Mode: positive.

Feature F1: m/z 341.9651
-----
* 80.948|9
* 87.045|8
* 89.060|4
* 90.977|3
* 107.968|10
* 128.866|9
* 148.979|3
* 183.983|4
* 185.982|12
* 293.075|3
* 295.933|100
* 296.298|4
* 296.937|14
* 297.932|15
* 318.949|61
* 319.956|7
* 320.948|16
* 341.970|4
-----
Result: Reads as inorganic or metal-containing ion. Retention time: 445 s.

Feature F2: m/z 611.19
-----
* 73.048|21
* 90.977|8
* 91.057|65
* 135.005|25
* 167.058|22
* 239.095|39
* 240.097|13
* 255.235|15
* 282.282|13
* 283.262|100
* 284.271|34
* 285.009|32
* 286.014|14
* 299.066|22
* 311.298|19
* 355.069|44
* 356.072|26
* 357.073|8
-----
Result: Reads as siloxane background ion. Retention time: 453 s.

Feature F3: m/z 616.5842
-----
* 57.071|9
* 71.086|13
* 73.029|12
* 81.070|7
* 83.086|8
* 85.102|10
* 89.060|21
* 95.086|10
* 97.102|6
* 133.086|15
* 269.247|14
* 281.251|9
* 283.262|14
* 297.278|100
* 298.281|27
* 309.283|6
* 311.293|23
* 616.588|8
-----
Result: Unassigned. Retention time: 432 s.

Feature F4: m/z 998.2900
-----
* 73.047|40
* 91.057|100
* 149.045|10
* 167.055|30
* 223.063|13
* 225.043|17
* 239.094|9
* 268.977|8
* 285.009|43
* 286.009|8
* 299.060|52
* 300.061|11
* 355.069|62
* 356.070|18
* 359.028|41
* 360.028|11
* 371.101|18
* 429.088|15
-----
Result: Reads as siloxane background ion. Retention time: 450 s.

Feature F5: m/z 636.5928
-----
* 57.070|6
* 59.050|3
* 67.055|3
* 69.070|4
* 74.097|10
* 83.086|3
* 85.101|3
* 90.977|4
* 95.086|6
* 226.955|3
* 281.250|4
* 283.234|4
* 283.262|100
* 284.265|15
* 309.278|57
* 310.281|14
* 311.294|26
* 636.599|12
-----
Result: Unassigned. Retention time: 434 s.

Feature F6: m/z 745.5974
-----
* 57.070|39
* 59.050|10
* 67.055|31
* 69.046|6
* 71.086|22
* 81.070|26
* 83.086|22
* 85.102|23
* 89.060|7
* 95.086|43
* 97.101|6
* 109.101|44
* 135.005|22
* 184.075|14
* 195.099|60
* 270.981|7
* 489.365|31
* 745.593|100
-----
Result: Unassigned. Retention time: 436 s.

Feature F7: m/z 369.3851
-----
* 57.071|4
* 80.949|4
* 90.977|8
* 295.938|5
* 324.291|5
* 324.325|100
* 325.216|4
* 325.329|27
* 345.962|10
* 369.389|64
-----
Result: Not annotated. Retention time: 434 s.

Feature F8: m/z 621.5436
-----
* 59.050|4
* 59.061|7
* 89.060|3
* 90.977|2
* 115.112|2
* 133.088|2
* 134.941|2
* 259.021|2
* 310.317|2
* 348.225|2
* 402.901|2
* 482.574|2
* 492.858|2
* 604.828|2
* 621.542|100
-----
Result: Unknown. Retention time: 443 s.

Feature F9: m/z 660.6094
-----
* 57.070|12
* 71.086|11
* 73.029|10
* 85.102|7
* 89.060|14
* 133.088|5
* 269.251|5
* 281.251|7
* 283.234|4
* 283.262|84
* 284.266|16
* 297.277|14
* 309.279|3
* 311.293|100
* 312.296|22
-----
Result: No confident match or formula. Retention time: 429 s.

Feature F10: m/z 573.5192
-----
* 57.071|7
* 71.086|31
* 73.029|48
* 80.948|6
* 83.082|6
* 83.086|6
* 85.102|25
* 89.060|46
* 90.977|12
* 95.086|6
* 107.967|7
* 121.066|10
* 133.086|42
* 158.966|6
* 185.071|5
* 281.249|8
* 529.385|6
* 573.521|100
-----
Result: Unknown. Retention time: 444 s.

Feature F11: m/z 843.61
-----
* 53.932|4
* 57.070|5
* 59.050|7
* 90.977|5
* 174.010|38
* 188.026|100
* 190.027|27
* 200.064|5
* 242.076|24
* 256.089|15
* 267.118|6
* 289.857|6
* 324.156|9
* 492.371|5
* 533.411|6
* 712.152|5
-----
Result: Unassigned. Retention time: 453 s.

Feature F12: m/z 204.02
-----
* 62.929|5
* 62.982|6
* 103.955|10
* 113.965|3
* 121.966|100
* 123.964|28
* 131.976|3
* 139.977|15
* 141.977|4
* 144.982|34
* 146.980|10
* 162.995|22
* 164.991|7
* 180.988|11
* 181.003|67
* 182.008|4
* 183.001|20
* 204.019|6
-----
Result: Reads as metal adduct ion. Retention time: 438 s.

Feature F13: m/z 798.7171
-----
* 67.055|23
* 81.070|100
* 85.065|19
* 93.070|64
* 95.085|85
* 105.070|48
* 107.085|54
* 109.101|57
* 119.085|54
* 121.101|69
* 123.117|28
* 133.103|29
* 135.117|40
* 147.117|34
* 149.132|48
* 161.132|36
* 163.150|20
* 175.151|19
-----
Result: Not annotated. Retention time: 452 s.

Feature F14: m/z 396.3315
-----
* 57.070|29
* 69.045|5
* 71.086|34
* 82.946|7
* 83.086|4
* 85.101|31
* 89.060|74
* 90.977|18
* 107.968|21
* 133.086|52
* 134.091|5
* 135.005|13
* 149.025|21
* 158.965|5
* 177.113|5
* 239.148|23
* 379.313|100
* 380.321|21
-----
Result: No annotation. Retention time: 436 s.

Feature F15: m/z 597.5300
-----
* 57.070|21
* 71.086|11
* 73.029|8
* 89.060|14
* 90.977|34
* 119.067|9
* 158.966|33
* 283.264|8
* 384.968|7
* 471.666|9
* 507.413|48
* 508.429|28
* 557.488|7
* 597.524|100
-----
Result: No annotation. Retention time: 432 s.

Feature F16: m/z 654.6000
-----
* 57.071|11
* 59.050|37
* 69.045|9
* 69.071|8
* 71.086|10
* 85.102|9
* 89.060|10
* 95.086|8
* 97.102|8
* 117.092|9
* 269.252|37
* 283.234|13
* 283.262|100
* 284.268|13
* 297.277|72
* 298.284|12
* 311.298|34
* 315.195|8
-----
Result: No confident match or formula. Retention time: 433 s.

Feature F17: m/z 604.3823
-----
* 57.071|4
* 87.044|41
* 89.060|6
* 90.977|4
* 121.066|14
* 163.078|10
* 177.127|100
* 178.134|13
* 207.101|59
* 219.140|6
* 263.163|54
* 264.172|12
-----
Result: Unknown. Retention time: 438 s.

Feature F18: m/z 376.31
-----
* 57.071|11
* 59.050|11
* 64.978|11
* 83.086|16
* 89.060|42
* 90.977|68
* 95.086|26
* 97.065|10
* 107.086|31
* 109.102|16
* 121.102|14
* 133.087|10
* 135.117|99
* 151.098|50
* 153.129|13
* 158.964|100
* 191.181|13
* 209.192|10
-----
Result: Unknown. Retention time: 439 s.

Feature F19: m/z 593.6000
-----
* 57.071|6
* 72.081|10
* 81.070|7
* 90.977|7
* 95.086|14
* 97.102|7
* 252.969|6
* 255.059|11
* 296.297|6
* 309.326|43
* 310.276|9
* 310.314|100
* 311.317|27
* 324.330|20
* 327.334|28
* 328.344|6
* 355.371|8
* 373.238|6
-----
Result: No annotation. Retention time: 452 s.

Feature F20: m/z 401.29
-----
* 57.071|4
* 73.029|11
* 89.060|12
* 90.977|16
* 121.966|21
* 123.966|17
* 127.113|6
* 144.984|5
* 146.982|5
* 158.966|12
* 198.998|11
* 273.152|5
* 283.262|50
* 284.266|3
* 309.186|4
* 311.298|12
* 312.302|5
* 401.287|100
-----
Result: Unassigned. Retention time: 431 s.

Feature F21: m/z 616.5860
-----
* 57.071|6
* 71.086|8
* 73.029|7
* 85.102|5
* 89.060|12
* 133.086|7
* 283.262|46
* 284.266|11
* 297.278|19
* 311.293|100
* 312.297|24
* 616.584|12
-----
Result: Not annotated. Retention time: 454 s.

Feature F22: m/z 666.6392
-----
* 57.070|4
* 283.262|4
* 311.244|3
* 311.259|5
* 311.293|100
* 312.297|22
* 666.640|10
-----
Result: Unassigned. Retention time: 437 s.

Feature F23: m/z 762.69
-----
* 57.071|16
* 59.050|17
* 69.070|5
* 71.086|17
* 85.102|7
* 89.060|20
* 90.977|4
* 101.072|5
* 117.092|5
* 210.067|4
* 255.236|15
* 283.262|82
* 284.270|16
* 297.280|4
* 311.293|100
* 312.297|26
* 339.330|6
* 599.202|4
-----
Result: Unassigned. Retention time: 449 s.

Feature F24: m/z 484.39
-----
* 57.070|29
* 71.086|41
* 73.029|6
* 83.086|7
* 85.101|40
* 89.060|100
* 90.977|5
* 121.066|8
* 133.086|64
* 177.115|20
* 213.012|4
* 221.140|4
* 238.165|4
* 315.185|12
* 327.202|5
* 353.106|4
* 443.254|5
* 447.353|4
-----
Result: No confident match or formula. Retention time: 432 s.

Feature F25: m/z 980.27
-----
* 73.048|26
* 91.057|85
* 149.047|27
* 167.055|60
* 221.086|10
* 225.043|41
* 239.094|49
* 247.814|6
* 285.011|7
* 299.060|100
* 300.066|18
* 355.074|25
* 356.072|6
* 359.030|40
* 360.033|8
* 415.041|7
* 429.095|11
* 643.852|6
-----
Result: Reads as siloxane background ion. Retention time: 438 s.

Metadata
Acquired on: Q Exactive
Preparation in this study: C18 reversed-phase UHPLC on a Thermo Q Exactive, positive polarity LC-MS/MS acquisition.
Method: C18 RP-UHPLC, positive mode, Q Exactive
Run type: pooled QC
Study: ONR HumanStudy
Accession: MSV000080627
